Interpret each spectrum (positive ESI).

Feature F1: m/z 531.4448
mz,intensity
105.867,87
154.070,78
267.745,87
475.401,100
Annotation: Best ion formula, uncertain: C30H60NO6+. The selected precursor is its M+1 isotope peak. It comes off at 10.5 min. Collision energy 23.

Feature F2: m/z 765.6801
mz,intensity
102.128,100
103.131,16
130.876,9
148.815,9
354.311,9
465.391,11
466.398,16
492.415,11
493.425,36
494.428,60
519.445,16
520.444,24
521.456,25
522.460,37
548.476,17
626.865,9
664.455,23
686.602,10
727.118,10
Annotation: Composition C47H90NO6+; not identified further. The selected precursor is its M+1 isotope peak. It comes off at 10.6 min. Collision energy 23.

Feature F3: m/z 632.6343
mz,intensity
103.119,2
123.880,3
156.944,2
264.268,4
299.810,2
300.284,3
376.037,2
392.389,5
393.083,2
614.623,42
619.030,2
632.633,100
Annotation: Best ion formula, uncertain: C42H82NO2+. A better scan would help confirm this. Confidence 0.76. It comes off at 10.7 min. Collision energy 23.
Fragment ions: m/z 632.633 C42H82NO2+ (precursor); m/z 614.623 C42H80NO+ (H2O lost); m/z 392.389 C26H50NO+; m/z 264.268 C18H34N+

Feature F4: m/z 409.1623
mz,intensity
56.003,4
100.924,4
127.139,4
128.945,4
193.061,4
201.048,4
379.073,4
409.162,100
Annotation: Best ion formula, uncertain: C22H26NaO6+. This ion alone may not settle the call. It comes off at 10.8 min. Collision energy 23.

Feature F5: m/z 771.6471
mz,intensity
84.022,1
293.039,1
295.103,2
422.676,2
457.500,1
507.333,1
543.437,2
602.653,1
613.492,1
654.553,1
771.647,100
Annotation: Composition C47H88NaO6+; not identified further. This ion alone may not settle the call. It comes off at 10.9 min. Collision energy 23.

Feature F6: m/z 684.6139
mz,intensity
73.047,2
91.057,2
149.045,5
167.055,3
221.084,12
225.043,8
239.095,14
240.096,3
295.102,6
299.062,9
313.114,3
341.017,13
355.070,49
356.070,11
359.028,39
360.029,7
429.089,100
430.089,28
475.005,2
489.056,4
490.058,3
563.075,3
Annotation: Reads as siloxane background ion. Confidence 0.95. The spectrum may be mixed. It comes off at 11.4 min. Collision energy 23.

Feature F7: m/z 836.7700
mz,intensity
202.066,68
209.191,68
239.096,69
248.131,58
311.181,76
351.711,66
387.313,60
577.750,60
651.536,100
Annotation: Best ion formula, uncertain: C52H102NO6+. It comes off at 11.4 min. Collision energy 23.

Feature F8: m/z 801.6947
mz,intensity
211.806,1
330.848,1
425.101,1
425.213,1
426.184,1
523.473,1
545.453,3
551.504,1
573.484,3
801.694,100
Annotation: Ion C49H94NaO6+, likely [M+Na]+ of C49H94O6; structure open. Likely class: Glycerolipids. Confidence 0.96. It comes off at 11.7 min. Collision energy 23.
Fragment ions: m/z 801.694 C49H94NaO6+ (precursor); m/z 573.484 C35H66NaO4+; m/z 551.504 C35H67O4+; m/z 545.453 C33H62NaO4+; m/z 523.473 C33H63O4+

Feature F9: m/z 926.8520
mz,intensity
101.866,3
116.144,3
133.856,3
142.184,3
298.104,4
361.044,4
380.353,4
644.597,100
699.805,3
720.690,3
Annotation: Best ion formula, uncertain: C60H112NO5+. A better scan would help confirm this. Confidence 0.70. It comes off at 11.9 min. Collision energy 23.
Fragment ions: m/z 644.597 C42H78NO3+; m/z 380.353 C24H46NO2+

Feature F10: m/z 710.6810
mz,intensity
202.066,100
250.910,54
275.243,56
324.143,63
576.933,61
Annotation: Best ion formula, uncertain: C48H88NO2+. Much of the strong signal is not assigned to this ion. It comes off at 12.4 min. Collision energy 23.

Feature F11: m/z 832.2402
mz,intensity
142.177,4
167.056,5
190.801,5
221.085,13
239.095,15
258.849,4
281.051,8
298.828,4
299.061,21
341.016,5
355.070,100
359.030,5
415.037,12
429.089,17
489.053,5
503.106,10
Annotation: Reads as siloxane background ion. Confidence 0.95. It comes off at 12.5 min. Collision energy 23.

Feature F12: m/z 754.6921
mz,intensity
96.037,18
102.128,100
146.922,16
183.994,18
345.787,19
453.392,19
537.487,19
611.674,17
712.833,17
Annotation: Composition C46H92NO6+; not identified further. It comes off at 12.5 min. Collision energy 23.

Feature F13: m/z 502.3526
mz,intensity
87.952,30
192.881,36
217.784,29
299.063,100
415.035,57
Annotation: Reads as siloxane background ion. A better scan would help confirm this. Confidence 0.93. It comes off at 12.6 min. Collision energy 23.

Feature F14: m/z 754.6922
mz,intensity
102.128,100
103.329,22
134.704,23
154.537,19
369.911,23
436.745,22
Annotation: Best ion formula, uncertain: C46H92NO6+. Much of the strong signal is not assigned to this ion. It comes off at 12.7 min. Collision energy 23.

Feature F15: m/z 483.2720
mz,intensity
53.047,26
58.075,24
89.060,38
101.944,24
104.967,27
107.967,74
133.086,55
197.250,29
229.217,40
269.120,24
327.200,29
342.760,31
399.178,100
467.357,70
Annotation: No confident match or formula. It comes off at 12.7 min. Collision energy 23.

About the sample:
Organism: Homo sapiens
Instrument: Thermo Orbitrap Exploris 240
Study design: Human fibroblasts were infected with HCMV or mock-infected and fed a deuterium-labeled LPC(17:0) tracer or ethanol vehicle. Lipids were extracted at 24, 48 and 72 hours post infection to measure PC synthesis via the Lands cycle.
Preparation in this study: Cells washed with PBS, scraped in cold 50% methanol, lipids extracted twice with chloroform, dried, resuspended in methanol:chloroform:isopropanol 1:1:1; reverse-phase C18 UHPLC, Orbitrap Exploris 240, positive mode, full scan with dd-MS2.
Material: cultured fibroblast cells
Strain: HFF-hTERT fibroblasts
Treatment: mock infection
Time: 72 hours post infection
Dataset: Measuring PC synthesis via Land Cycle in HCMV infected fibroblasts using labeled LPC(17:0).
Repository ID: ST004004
